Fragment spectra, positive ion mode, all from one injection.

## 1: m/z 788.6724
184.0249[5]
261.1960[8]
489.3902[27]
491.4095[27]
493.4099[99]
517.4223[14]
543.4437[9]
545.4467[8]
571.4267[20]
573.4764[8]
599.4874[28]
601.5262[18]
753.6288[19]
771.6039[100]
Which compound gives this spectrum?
Composition C49H90NO6+; not identified further. Likely class: Glycerolipids. Confidence 0.93. RT 1526 s.
Annotated peaks: m/z 489.3902 C31H53O4+ | m/z 491.4095 C31H55O4+ | m/z 493.4099 C30H55NO4+• | m/z 517.4223 C33H57O4+ | m/z 599.4874 C38H65NO4+•

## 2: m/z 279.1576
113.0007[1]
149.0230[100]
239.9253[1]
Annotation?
Likely formula C16H22O4 ([M+H]+, ion C16H23O4+). Confidence 0.78. RT 1527 s.
Annotated peaks: m/z 149.0230 C8H5O3+ (C8H18O lost)
Possible structures for C16H22O4 [M+H]+ (probability): Dibutyl phthalate, CCCCOC(=O)c1ccccc1C(=O)OCCCC 0.27 | Diisobutyl phthalate, CC(C)COC(=O)c1ccccc1C(=O)OCC(C)C 0.06 | Octyl hydrogen phthalate, CCCCCCCCOC(=O)c1ccccc1C(=O)O 0.05 | something else 0.62

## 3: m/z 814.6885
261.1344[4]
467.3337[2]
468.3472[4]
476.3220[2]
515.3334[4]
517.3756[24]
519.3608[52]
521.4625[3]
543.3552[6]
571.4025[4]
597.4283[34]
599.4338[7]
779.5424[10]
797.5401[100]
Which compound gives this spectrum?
Tentative composition C51H92NO6+. Some main peaks are unassigned, so the spectrum may be mixed. RT 1529 s.

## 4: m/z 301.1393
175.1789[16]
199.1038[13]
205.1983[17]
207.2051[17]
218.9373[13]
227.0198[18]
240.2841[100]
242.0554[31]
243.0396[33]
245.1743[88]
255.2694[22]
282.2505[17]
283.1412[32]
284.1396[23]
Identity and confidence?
Tentative composition C16H22NaO4+. A better scan would help confirm this. RT 1529 s.

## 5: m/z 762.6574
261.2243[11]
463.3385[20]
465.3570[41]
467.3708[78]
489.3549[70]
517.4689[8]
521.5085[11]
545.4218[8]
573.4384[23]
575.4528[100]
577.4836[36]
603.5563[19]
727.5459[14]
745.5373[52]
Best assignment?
Tentative composition C47H88NO6+. Confidence 0.72. RT 1532 s.
Annotated peaks: m/z 463.3385 C28H47O5+ | m/z 465.3570 C28H49O5+ | m/z 467.3708 C28H51O5+ | m/z 575.4528 C35H61NO5+• | m/z 577.4836 C36H65O5+ (C11H23NO lost) | m/z 603.5563 C36H75O6+ (C11H13N lost)

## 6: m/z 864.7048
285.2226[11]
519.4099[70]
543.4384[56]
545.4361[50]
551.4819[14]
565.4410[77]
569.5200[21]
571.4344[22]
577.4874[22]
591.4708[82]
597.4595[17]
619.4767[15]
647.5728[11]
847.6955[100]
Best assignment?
Tentative composition C55H94NO6+. RT 1533 s.

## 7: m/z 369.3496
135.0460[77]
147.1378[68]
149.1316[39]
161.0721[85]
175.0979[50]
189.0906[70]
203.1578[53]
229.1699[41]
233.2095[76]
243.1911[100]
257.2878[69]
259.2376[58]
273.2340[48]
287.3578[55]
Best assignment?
Composition C27H45+; not identified further. A better scan would help confirm this. Some main peaks are unassigned, so the spectrum may be mixed. RT 1535 s.

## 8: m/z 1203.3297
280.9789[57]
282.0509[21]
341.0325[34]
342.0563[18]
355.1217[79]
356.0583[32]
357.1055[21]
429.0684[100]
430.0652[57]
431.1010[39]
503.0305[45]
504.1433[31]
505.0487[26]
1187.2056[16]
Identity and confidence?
Likely siloxane background ion. A better scan would help confirm this. Confidence 0.93. RT 1536 s.

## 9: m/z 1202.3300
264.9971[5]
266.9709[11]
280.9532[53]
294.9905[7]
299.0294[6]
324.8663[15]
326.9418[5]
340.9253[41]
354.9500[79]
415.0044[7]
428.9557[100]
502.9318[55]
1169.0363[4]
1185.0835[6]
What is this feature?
Likely siloxane background ion. A better scan would help confirm this. Confidence 0.93. RT 1536 s.

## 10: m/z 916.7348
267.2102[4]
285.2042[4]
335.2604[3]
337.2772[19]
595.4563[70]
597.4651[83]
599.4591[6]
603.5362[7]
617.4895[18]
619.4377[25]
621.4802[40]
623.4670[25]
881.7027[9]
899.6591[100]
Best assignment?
Composition C59H98NO6+; not identified further. Confidence 0.93. RT 1540 s.
Annotated peaks: m/z 337.2772 C24H35N+• | m/z 595.4563 C38H61NO4+• | m/z 597.4651 C42H61O2+ | m/z 617.4895 C42H65O3+ | m/z 623.4670 C40H63O5+ | m/z 881.7027 C59H93O5+ (H2O + NH3 lost)

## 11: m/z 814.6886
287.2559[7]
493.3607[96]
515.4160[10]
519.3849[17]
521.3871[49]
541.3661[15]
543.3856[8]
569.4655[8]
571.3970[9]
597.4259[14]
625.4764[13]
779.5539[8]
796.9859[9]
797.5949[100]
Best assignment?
Tentative composition C51H92NO6+. Some main peaks are unassigned, so the spectrum may be mixed. RT 1541 s.

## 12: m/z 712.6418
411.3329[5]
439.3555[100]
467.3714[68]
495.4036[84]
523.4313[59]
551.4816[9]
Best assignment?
Composition C43H86NO6+; not identified further. Some main peaks are unassigned, so the spectrum may be mixed. RT 1543 s.

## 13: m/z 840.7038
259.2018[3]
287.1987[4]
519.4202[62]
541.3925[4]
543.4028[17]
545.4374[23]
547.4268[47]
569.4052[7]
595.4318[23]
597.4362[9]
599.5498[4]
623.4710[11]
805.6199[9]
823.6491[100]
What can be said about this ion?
Tentative composition C53H94NO6+. A better scan would help confirm this. Some main peaks are unassigned, so the spectrum may be mixed. RT 1544 s.

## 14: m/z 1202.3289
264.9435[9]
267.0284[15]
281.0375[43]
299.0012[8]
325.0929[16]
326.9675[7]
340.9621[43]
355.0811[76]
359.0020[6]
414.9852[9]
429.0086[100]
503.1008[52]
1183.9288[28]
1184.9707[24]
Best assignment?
Likely siloxane background ion. A better scan would help confirm this. Confidence 0.93. RT 1547 s.

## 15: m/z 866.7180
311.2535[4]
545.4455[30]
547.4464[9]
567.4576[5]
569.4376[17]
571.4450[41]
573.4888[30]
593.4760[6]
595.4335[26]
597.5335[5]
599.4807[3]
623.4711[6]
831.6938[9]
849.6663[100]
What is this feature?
Tentative composition C55H96NO6+. Some main peaks are unassigned, so the spectrum may be mixed. RT 1549 s.

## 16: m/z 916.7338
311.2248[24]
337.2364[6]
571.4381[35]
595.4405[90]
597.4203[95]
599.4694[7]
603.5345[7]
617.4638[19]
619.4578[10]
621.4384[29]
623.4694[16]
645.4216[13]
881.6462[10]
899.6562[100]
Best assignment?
Tentative composition C59H98NO6+. RT 1549 s.

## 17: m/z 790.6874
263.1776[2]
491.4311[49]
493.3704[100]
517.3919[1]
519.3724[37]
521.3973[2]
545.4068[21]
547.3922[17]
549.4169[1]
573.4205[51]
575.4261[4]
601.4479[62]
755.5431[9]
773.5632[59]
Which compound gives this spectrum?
Composition C49H92NO6+; not identified further. A better scan would help confirm this. Some main peaks are unassigned, so the spectrum may be mixed. RT 1550 s.

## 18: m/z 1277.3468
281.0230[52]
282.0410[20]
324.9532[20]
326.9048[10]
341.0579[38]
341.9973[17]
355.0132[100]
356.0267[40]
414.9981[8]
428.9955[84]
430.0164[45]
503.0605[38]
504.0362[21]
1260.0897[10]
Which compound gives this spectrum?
Likely siloxane background ion. A better scan would help confirm this. Confidence 0.93. RT 1554 s.

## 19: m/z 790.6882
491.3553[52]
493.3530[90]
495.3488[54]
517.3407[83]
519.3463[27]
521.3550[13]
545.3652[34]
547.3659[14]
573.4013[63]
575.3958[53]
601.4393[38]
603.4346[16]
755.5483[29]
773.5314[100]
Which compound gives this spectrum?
Tentative composition C49H92NO6+. Some main peaks are unassigned, so the spectrum may be mixed. RT 1558 s.

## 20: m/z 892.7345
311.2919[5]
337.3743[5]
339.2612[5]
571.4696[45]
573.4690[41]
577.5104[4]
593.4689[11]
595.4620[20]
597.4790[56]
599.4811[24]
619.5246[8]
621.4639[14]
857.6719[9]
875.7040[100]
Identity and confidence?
Tentative composition C57H98NO6+. RT 1559 s.

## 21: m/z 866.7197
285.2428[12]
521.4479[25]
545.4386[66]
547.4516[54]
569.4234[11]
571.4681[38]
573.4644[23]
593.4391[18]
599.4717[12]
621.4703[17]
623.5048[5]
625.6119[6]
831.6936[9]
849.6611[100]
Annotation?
Tentative composition C55H96NO6+. RT 1561 s.

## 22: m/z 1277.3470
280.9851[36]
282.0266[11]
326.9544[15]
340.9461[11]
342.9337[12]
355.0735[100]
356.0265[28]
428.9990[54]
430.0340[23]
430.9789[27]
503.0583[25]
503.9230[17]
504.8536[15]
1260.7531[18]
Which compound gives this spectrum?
Likely siloxane background ion. A better scan would help confirm this. Confidence 0.93. RT 1565 s.

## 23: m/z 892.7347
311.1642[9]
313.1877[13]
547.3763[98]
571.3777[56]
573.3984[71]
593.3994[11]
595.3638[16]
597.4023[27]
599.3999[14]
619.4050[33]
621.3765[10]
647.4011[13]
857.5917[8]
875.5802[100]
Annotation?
Tentative composition C57H98NO6+. Some main peaks are unassigned, so the spectrum may be mixed. RT 1569 s.

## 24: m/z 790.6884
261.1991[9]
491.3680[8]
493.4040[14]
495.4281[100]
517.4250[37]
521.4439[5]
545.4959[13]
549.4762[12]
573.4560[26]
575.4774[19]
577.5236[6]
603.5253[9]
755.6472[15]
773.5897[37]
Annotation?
Tentative composition C49H92NO6+. Likely class: Glycerolipids. Confidence 0.77. RT 1569 s.
Annotated peaks: m/z 517.4250 C33H57O4+ | m/z 549.4762 C34H63NO4+•

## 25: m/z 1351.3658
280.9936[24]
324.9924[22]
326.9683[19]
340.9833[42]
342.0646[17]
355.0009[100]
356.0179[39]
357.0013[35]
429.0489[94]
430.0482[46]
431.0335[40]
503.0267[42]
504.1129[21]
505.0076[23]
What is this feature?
Likely siloxane background ion. A better scan would help confirm this. Confidence 0.93. RT 1571 s.

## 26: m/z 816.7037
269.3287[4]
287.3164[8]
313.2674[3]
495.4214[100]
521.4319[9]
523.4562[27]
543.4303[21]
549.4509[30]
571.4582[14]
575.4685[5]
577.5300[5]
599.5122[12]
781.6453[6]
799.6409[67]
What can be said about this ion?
Tentative composition C51H94NO6+. Some main peaks are unassigned, so the spectrum may be mixed. RT 1578 s.

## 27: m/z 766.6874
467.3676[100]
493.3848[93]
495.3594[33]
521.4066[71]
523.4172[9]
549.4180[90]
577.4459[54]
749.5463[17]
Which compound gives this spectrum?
Composition C47H92NO6+; not identified further. A better scan would help confirm this. Some main peaks are unassigned, so the spectrum may be mixed. RT 1580 s.

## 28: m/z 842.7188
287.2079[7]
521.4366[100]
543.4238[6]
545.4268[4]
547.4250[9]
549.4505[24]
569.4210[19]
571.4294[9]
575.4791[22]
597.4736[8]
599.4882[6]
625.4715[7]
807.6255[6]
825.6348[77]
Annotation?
Tentative composition C53H96NO6+. Some main peaks are unassigned, so the spectrum may be mixed. RT 1580 s.

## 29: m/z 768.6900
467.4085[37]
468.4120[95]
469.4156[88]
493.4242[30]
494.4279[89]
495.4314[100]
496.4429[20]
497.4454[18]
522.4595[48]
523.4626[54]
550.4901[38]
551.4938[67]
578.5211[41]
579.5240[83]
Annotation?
Tentative composition C47H92NO6+. The selected precursor is its M+2 isotope peak. RT 1583 s.

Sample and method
Organism or sample type: Homo sapiens
MS platform: LTQ Velos ETD
Study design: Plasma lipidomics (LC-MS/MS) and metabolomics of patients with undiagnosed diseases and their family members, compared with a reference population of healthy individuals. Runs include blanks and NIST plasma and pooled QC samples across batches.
Material: blood plasma
Clinical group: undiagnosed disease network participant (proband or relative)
Method: LC-MS/MS lipidomics, positive mode
Project: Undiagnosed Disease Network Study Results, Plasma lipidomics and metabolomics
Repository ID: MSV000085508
